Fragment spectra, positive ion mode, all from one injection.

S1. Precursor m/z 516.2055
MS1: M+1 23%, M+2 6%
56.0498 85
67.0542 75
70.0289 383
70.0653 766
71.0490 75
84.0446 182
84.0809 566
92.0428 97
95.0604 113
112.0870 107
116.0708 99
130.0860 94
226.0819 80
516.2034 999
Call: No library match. Tentative formulas, best first: C19H30N7O10+, score 0.39; C18H34N3O14+, score 0.34. Small ions: 130.0860 C6H12NO2+, 116.0708 C5H10NO2+, 112.0870 C5H10N3+, 95.0604 C5H7N2+, 84.0809 C5H10N+, 84.0446 C4H6NO+, 71.0490 C4H7O+, 70.0653 C4H8N+, 70.0289 C3H4NO+, 67.0542 C5H7+, 56.0498 C3H6N+. Commonly read as 84.0809 (lysine or pipecolate immonium), 84.0446 (glutamate or glutamine fragment), 70.0653 (proline immonium), though other structures fit. Retention time: 1028 s. Collision energy 53.

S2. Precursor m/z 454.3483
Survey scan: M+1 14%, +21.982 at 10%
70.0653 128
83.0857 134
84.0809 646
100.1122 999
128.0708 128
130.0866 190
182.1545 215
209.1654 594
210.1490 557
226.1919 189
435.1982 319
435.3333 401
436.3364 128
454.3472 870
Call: [M+H]+ of C24H44N4O4; best candidate, uncertain: O=C1CCCCC(=O)NCCCCCCNC(=O)CCCCC(=O)NCCCCCCN1. Class: Lactams. The selected precursor is its M+1 isotope peak. Confidence 0.58. Retention time: 1037 s. Collision energy 53.

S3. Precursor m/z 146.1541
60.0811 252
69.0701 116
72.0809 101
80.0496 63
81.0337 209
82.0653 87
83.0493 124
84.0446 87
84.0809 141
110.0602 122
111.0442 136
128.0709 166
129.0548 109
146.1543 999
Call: Ion C8H20NO+, likely [M]+ of C8H20NO; structure open. The spectrum may be mixed. Retention time: 1025 s. Collision energy 53.

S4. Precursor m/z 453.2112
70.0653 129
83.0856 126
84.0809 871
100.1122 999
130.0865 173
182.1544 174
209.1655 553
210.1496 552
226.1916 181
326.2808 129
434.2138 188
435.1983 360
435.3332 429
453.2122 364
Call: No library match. No formula scored well. Small ions: 130.0865 C6H12NO2+, 100.1122 C6H14N+, 84.0809 C5H10N+, 83.0856 C6H11+, 70.0653 C4H8N+. Commonly read as 84.0809 (lysine or pipecolate immonium), though other structures fit. The spectrum may be mixed. Retention time: 1037 s. Collision energy 53.

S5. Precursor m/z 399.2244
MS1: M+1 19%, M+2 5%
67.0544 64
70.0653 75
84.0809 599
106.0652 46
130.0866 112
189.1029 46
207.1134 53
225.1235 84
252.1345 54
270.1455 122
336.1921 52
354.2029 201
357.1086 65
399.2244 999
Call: Ion C18H31N4O6+, likely [M+H]+ of C18H30N4O6; structure open. Confidence 0.76. Retention time: 1027 s. Collision energy 53.
Assigned peaks: 399.2244 precursor; 354.2029 C17H28N3O5+ loss of CH3NO; 336.1921 C17H26N3O4+ loss of CH5NO2; 270.1455 C12H20N3O4+ loss of C6H11NO2; 252.1345 C12H18N3O3+ loss of C6H13NO3; 225.1235 C11H17N2O3+ loss of C7H14N2O3; 207.1134 C11H15N2O2+ loss of C7H16N2O4; 189.1029 C11H13N2O+; 130.0866 C6H12NO2+; 106.0652 C7H8N+; 84.0809 C5H10N+; 70.0653 C4H8N+; 67.0544 C5H7+

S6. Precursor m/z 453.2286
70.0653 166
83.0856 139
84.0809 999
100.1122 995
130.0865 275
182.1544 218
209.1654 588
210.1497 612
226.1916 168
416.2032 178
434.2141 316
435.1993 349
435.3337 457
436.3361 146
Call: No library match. Tentative formulas, best first: C28H29N4O2+, score 0.19. Small ions: 130.0865 C6H12NO2+, 100.1122 C6H14N+, 84.0809 C5H10N+, 83.0856 C6H11+, 70.0653 C4H8N+. Commonly read as 84.0809 (lysine or pipecolate immonium), 70.0653 (proline immonium), though other structures fit. The spectrum may be mixed. Retention time: 1023 s. Collision energy 53.

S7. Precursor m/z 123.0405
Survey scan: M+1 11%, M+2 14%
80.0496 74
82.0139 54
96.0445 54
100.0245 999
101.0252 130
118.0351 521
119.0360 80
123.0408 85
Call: Likely magnesium adduct ion: MgC4H7N2O+. Confidence 0.90. Retention time: 1043 s. Collision energy 53.

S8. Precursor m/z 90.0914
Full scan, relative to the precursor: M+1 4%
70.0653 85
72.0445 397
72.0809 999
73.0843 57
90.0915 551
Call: Tentatively Dimethylethanolamine, CN(C)CCO or a related isomer (C4H11NO, [M+H]+). Class: Organonitrogen compounds. Confidence 0.52. Retention time: 1034 s. Collision energy 53.
Possible structures for C4H11NO [M+H]+ (probability): Dimethylethanolamine, CN(C)CCO: 0.44; none of these: 0.56
Assigned peaks: 90.0915 precursor; 72.0809 C4H10N+ loss of H2O

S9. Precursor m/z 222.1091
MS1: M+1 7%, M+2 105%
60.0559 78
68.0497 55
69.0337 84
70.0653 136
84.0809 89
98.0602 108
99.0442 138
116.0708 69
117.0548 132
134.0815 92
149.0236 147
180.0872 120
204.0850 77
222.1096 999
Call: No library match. No formula scored well. Mass differences fit C6H10O5 to 60.0559. Small ions: 134.0815 C5H12NO3+, 117.0548 C5H9O3+, 116.0708 C5H10NO2+, 99.0442 C5H7O2+, 98.0602 C5H8NO+, 84.0809 C5H10N+, 70.0653 C4H8N+, 69.0337 C4H5O+, 68.0497 C4H6N+. Commonly read as 84.0809 (lysine or pipecolate immonium), 70.0653 (proline immonium), though other structures fit. Retention time: 1035 s. Collision energy 53.

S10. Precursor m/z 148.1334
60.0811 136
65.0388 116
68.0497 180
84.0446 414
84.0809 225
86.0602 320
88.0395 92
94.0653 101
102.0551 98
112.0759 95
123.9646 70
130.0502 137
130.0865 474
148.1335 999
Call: Ion formula probably C7H18NO2+. The spectrum may be mixed. Retention time: 1030 s. Collision energy 53.

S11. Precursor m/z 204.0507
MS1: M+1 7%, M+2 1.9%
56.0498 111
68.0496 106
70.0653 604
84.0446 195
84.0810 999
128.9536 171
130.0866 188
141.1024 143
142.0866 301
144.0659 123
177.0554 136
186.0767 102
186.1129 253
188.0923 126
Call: Ion formula probably C7H10NO6+. Confidence 0.58. Retention time: 1043 s. Collision energy 53.
Assigned peaks: 84.0446 C4H6NO+ loss of C3H4O5; 70.0653 C4H8N+ loss of C3H2O6; 68.0496 C4H6N+ loss of C3H4O6; 56.0498 C3H6N+ loss of C4H4O6

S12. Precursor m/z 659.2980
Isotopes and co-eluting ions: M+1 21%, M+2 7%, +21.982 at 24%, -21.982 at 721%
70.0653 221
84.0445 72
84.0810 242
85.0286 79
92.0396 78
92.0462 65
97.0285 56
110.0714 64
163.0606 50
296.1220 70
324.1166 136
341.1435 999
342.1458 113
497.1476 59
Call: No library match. No formula scored well. Small ions: 163.0606 C6H11O5+, 110.0714 C5H8N3+, 97.0285 C5H5O2+, 85.0286 C4H5O2+, 84.0810 C5H10N+, 84.0445 C4H6NO+, 70.0653 C4H8N+. Commonly read as 84.0810 (lysine or pipecolate immonium), 70.0653 (proline immonium), though other structures fit. Retention time: 1029 s. Collision energy 53.

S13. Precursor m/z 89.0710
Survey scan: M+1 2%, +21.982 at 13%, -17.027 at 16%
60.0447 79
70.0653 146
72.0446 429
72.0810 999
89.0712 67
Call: Ion C3H9N2O+, likely [M+H]+ of C3H8N2O; structure open. Some main peaks are unassigned, so the spectrum may be mixed. Retention time: 1035 s. Collision energy 53.

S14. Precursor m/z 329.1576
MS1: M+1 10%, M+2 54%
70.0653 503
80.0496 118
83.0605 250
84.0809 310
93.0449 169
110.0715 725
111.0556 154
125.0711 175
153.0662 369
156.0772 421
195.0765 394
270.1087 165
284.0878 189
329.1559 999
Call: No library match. Tentative formulas, best first: C12H21N6O5+, score 0.71. The first would be C12H20N6O5 as [M+H]+. Under C12H21N6O5+: fragments: 270.1087 C11H16N3O5+, 195.0765 C9H11N2O3+, 156.0772 C6H10N3O2+, 153.0662 C7H9N2O2+, 125.0711 C6H9N2O+, 111.0556 C5H7N2O+, 110.0715 C5H8N3+, 93.0449 C5H5N2+, 84.0809 C5H10N+, 83.0605 C4H7N2+, 80.0496 C5H6N+, 70.0653 C4H8N+. Retention time: 1045 s. Collision energy 53.

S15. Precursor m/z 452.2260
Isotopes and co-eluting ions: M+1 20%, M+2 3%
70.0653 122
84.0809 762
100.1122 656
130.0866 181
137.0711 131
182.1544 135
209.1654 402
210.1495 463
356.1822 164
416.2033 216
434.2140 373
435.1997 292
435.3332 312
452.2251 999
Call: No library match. Tentative formulas, best first: C18H34N3O10+, score 0.40; C19H38N3O5S2+, score 0.19; C19H30N7O6+, score 0.12. Mass differences fit NH3 to 435.1997. Small ions: 137.0711 C7H9N2O+, 130.0866 C6H12NO2+, 100.1122 C6H14N+, 84.0809 C5H10N+, 70.0653 C4H8N+. Commonly read as 84.0809 (lysine or pipecolate immonium), 70.0653 (proline immonium), though other structures fit. Retention time: 1028 s. Collision energy 53.

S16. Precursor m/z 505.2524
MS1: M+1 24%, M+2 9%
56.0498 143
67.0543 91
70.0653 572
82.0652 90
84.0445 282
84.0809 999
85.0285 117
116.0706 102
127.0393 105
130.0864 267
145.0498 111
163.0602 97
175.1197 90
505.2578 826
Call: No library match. Tentative formulas, best first: C24H38N2NaO8+, score 0.22; C21H37N4O10+, score 0.09. Small ions: 163.0602 C6H11O5+, 145.0498 C6H9O4+, 130.0864 C6H12NO2+, 127.0393 C6H7O3+, 116.0706 C5H10NO2+, 85.0285 C4H5O2+, 84.0809 C5H10N+, 84.0445 C4H6NO+, 82.0652 C5H8N+, 70.0653 C4H8N+, 67.0543 C5H7+, 56.0498 C3H6N+. Commonly read as 84.0809 (lysine or pipecolate immonium), 84.0445 (glutamate or glutamine fragment), 70.0653 (proline immonium), though other structures fit. Retention time: 1024 s. Collision energy 53.

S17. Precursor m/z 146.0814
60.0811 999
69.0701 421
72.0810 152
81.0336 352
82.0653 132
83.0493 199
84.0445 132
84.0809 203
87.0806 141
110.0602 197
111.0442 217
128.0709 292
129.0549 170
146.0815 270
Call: Ion formula probably C6H12NO3+. Confidence 0.70. The spectrum may be mixed. Retention time: 1039 s. Collision energy 53.
Assigned peaks: 146.0815 precursor; 129.0549 C6H9O3+ loss of NH3; 128.0709 C6H10NO2+ loss of H2O; 111.0442 C6H7O2+ loss of H2O + NH3; 110.0602 C6H8NO+ loss of 2 H2O; 87.0806 C5H11O+ loss of CHNO2; 84.0809 C5H10N+ loss of CH2O3; 84.0445 C4H6NO+ loss of C2H6O2; 83.0493 C5H7O+ loss of CH5NO2; 82.0653 C5H8N+ loss of CH2O2 + H2O; 81.0336 C5H5O+ loss of CH7NO2; 72.0810 C4H10N+ loss of C2H2O3; 69.0701 C5H9+ loss of CH3NO3; 60.0811 C3H10N+ loss of C3H2O3

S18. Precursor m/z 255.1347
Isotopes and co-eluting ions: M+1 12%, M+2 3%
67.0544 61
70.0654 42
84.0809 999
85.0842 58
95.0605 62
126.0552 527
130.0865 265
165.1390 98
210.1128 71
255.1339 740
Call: Ion C12H19N2O4+, likely [M+H]+ of C12H18N2O4; structure open. Class: Carboxylic acids and derivatives. Confidence 0.71. Retention time: 1039 s. Collision energy 53.
Possible structures (probability): NC(CCCC[n+]1cc(O)cc(CO)c1)C(=O)O as [M]+: 0.12; Pyridosine, Cc1cc(=O)c(O)cn1CCCCC(N)C(=O)O as [M+H]+: 0.10; Cc1c(O)c(=O)ccn1CCCCC(N)C(=O)O as [M+H]+: 0.04; none of these: 0.74
Assigned peaks: 255.1339 precursor; 210.1128 C11H16NO3+ loss of CH3NO; 165.1390 C10H17N2+ loss of C2H2O4; 130.0865 C6H12NO2+ loss of C6H7NO2; 126.0552 C6H8NO2+ loss of C6H11NO2; 95.0605 C5H7N2+ loss of C7H12O4; 84.0809 C5H10N+ loss of C7H9NO4; 70.0654 C4H8N+ loss of C8H11NO4; 67.0544 C5H7+ loss of C7H12N2O4

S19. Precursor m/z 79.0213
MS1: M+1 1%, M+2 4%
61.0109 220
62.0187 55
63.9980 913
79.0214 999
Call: C2H6OS, seen as [M+H]+; assigned to Dimethyl sulfoxide, C[S+](C)[O-]. Confidence 0.90. Retention time: 1039 s. Collision energy 53.
Possible structures for C2H6OS [M+H]+ (probability): Dimethyl sulfoxide, C[S+](C)[O-]: 0.90; none of these: 0.10
Assigned peaks: 79.0214 precursor; 61.0109 C2H5S+ loss of H2O

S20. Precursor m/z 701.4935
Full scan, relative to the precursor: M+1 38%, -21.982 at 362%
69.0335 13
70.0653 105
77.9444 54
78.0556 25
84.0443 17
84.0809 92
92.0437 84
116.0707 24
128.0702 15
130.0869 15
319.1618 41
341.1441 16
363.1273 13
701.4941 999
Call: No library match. No formula scored well. Small ions: 130.0869 C6H12NO2+, 116.0707 C5H10NO2+, 84.0809 C5H10N+, 84.0443 C4H6NO+, 78.0556 C2H8NO2+, 70.0653 C4H8N+, 69.0335 C4H5O+. Commonly read as 84.0809 (lysine or pipecolate immonium), 84.0443 (glutamate or glutamine fragment), 70.0653 (proline immonium), though other structures fit. Retention time: 1024 s. Collision energy 53.

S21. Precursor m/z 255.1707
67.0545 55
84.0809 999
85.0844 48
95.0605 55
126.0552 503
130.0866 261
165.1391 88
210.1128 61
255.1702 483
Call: Ion C13H23N2O3+, likely [M+H]+ of C13H22N2O3; structure open. Class: Carboxylic acids and derivatives. Confidence 0.81. The spectrum may be mixed. Retention time: 1040 s. Collision energy 53.
Assigned peaks: 255.1702 precursor; 210.1128 C11H16NO3+ loss of C2H7N; 165.1391 C10H17N2+ loss of C3H6O3; 130.0866 C6H12NO2+ loss of C7H11NO; 126.0552 C6H8NO2+ loss of C7H15NO; 95.0605 C5H7N2+ loss of C8H16O3; 84.0809 C5H10N+ loss of C8H13NO3; 67.0545 C5H7+ loss of C8H16N2O3

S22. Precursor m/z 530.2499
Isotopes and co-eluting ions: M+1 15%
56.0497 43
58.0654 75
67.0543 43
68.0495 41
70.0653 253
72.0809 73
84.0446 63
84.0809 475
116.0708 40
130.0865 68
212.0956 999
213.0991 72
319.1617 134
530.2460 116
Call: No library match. No formula scored well. Small ions: 130.0865 C6H12NO2+, 84.0809 C5H10N+, 84.0446 C4H6NO+, 72.0809 C4H10N+, 70.0653 C4H8N+, 58.0654 C3H8N+. Commonly read as 84.0809 (lysine or pipecolate immonium), 70.0653 (proline immonium), though other structures fit. Retention time: 1029 s. Collision energy 53.

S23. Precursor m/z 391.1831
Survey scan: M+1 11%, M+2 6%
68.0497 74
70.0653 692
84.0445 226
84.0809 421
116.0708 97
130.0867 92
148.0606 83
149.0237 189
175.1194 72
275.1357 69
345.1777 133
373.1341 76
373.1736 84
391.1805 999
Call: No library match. Tentative formulas, best first: C15H27N4O8+, score 0.82. The first would be C15H26N4O8 as [M+H]+. Under C15H27N4O8+: fragment formulas: 373.1736 C15H25N4O7+, 345.1777 C14H25N4O6+, 275.1357 C10H19N4O5+, 175.1194 C6H15N4O2+, 149.0237 C8H5O3+, 148.0606 C5H10NO4+, 130.0867 C6H12NO2+, 116.0708 C5H10NO2+, 84.0809 C5H10N+, 84.0445 C4H6NO+, 70.0653 C4H8N+, 68.0497 C4H6N+. Mass differences fit H2O to 373.1736, CH2O2 to 345.1777. Retention time: 1032 s. Collision energy 53.

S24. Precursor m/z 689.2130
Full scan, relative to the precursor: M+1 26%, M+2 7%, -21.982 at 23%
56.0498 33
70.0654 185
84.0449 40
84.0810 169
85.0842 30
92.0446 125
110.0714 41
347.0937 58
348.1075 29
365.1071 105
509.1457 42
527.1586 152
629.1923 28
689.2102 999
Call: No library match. Tentative formulas, best first: C38H30N6NaO6+, score 0.22. Mass differences fit C2H4O2 to 629.1923, C6H10O5 to 527.1586, C12H20O10 to 365.1071. Small ions: 110.0714 C5H8N3+, 84.0810 C5H10N+, 84.0449 C4H6NO+, 70.0654 C4H8N+, 56.0498 C3H6N+. Commonly read as 110.0714 (histidine immonium), 84.0810 (lysine or pipecolate immonium), 84.0449 (glutamate or glutamine fragment), though other structures fit. Retention time: 1042 s. Collision energy 53.

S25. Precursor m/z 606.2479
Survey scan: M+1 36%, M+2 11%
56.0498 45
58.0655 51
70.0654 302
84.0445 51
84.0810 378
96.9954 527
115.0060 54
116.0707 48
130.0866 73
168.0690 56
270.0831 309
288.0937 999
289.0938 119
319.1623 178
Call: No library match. No formula scored well. Small ions: 130.0866 C6H12NO2+, 84.0810 C5H10N+, 84.0445 C4H6NO+, 70.0654 C4H8N+, 58.0655 C3H8N+. Commonly read as 84.0810 (lysine or pipecolate immonium), 70.0654 (proline immonium), though other structures fit. Retention time: 1029 s. Collision energy 53.

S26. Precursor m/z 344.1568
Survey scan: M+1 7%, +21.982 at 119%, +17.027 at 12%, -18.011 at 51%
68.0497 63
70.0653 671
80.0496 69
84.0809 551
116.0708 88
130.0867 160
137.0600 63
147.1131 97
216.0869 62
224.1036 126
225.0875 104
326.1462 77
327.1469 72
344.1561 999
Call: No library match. Tentative formulas, best first: C13H22N5O6+, score 0.75; C12H26NO10+, score 0.24. The first would be C13H21N5O6 as [M+H]+. Under C13H22N5O6+: peaks explained: 326.1462 C13H20N5O5+, 225.0875 C10H13N2O4+, 224.1036 C10H14N3O3+, 216.0869 C9H14NO5+, 147.1131 C6H15N2O2+, 137.0600 C8H9O2+, 130.0867 C6H12NO2+, 116.0708 C5H10NO2+, 84.0809 C5H10N+, 80.0496 C5H6N+, 70.0653 C4H8N+, 68.0497 C4H6N+. Mass differences fit H2O to 326.1462. Retention time: 1036 s. Collision energy 53.

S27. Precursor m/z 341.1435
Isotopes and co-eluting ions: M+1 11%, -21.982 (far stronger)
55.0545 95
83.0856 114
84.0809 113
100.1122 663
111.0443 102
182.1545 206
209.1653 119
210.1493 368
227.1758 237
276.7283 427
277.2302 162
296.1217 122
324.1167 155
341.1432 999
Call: Ion C12H22N4NaO6+, likely [M+Na]+ of C12H22N4O6; structure open. Another ion of the same compound would help confirm this. Confidence 0.76. Retention time: 1031 s. Collision energy 53.
Assigned peaks: 341.1432 precursor; 324.1167 C12H19N3NaO6+ loss of NH3; 296.1217 C11H19N3NaO5+ loss of CH3NO; 182.1545 C11H20NO+ loss of CH2N3NaO5; 111.0443 C6H7O2+; 100.1122 C6H14N+; 84.0809 C5H10N+; 83.0856 C6H11+; 55.0545 C4H7+

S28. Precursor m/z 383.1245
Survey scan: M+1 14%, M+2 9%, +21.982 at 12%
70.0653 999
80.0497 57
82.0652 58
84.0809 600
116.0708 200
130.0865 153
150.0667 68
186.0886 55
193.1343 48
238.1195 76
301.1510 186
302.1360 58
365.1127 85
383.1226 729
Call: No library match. No formula scored well. Small ions: 130.0865 C6H12NO2+, 116.0708 C5H10NO2+, 84.0809 C5H10N+, 82.0652 C5H8N+, 80.0497 C5H6N+, 70.0653 C4H8N+. Commonly read as 84.0809 (lysine or pipecolate immonium), 70.0653 (proline immonium), though other structures fit. Retention time: 1045 s. Collision energy 53.

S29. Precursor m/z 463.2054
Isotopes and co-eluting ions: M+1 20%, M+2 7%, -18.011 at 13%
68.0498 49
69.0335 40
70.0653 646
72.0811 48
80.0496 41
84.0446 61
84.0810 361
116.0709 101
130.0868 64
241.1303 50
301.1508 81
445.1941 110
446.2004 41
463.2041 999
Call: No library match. Tentative formulas, best first: C18H31N4O10+, score 0.26. Mass differences fit H2O to 445.1941. Small ions: 130.0868 C6H12NO2+, 116.0709 C5H10NO2+, 84.0810 C5H10N+, 84.0446 C4H6NO+, 80.0496 C5H6N+, 72.0811 C4H10N+, 70.0653 C4H8N+, 69.0335 C4H5O+, 68.0498 C4H6N+. Commonly read as 84.0810 (lysine or pipecolate immonium), 70.0653 (proline immonium), though other structures fit. Retention time: 1037 s. Collision energy 53.

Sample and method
Species named by the depositors: Mus musculus
MS platform: Thermo Q Exactive Orbitrap
This injection: material: Feces; chromatography: HILIC; Merck SeQuant ZIC-pHILIC (150 x 2.1mm,5um)
Title: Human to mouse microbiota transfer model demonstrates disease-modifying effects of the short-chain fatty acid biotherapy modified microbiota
